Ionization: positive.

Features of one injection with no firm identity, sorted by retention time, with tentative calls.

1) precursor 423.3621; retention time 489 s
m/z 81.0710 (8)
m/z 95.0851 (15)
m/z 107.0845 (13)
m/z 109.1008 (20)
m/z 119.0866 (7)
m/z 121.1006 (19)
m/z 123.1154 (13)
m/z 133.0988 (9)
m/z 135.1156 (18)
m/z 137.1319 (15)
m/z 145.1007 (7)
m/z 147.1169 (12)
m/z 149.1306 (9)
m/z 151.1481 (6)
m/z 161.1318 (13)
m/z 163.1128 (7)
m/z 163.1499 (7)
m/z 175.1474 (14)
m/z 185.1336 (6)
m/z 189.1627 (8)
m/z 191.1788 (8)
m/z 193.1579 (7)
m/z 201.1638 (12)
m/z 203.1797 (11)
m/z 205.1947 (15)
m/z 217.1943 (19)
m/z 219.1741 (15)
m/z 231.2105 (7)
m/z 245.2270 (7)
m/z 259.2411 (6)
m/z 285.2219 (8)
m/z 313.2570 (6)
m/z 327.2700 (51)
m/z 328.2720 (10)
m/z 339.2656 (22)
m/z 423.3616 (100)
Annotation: C30H47O+; most likely C30H46O as [M+H]+. No structure assigned. (p = 0.83)

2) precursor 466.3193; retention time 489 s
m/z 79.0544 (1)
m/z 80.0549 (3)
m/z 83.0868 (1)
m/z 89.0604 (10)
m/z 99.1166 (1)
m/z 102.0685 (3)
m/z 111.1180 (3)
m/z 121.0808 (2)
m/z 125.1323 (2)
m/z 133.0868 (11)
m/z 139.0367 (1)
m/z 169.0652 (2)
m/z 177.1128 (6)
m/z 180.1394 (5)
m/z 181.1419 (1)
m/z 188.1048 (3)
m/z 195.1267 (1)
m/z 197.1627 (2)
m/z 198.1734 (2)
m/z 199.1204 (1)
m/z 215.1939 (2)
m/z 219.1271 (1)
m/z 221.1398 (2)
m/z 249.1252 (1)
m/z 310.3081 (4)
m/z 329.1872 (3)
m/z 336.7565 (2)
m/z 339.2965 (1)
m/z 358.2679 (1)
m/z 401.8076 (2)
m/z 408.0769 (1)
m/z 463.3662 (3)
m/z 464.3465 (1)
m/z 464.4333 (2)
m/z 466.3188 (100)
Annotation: Fragments with one fitting formula: 125.1323 C9H17+, 99.1166 C7H15+, 89.0604 C4H9O2+. Commonly read as 89.0604 (polyethylene glycol unit), though other structures fit.

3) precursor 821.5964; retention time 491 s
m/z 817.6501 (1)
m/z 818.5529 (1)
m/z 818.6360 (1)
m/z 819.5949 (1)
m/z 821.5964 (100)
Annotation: Best ion formula, uncertain: C42H86NaO13+. Another ion of the same compound would help confirm this.

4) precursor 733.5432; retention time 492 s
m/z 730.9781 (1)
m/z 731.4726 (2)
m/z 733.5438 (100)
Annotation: Best ion formula, uncertain: C38H78NaO11+. Another ion of the same compound would help confirm this.

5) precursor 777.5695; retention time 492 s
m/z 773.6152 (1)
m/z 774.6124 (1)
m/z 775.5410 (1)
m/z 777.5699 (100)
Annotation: Best ion formula, uncertain: C40H82NaO12+. Another ion of the same compound would help confirm this.

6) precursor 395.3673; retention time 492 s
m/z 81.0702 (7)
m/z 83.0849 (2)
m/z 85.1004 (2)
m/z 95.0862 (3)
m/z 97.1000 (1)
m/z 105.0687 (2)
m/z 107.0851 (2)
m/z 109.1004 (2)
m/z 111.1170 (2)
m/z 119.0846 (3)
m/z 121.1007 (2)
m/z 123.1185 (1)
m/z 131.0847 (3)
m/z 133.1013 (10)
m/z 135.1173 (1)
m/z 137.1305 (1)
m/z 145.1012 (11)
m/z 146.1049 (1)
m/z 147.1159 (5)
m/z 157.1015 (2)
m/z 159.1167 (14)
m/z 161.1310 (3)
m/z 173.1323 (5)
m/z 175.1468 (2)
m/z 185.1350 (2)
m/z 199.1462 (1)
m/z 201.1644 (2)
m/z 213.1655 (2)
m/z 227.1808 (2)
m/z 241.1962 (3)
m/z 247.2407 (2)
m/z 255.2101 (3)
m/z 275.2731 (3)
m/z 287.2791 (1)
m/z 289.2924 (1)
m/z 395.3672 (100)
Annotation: Best ion formula, uncertain: C29H47+. Likely class: Steroids and steroid derivatives. (p = 0.88).
Candidates, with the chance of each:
Ikshusterol, CCC(CCC(C)C1CCC2C3C(O)C=C4CC(O)CCC4(C)C3CCC12C)C(C)C as [M+H-2H2O]+, p=0.19
Stigmast-4-ene-3,6-diol, CCC(CCC(C)C1CCC2C3CC(O)C4=CC(O)CCC4(C)C3CCC12C)C(C)C as [M+H-2H2O]+, p=0.04
CCC(CCC(C)C1CCC2C3C=CC4=CC=CCC4(C)C3CCC12C)C(C)C as [M+H]+, p=0.04
none of these, p=0.73

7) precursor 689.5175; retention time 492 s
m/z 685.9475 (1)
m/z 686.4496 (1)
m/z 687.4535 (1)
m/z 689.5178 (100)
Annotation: Best ion formula, uncertain: C36H74NaO10+. Another ion of the same compound would help confirm this.

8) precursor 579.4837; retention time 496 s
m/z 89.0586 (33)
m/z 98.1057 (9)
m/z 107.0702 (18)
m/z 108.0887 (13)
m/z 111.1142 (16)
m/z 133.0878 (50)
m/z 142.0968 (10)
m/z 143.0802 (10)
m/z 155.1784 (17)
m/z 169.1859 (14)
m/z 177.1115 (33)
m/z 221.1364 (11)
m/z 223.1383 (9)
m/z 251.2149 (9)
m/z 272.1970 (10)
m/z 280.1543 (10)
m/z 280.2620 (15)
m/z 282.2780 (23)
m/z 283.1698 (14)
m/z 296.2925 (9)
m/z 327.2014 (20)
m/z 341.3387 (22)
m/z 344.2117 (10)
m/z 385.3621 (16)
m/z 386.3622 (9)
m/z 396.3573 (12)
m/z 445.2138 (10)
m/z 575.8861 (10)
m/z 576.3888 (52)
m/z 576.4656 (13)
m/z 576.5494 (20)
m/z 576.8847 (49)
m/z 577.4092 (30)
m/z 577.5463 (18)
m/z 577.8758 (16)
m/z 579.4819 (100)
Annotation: Best ion formula, uncertain: C32H67O8+. Some main peaks are unassigned, so the spectrum may be mixed.
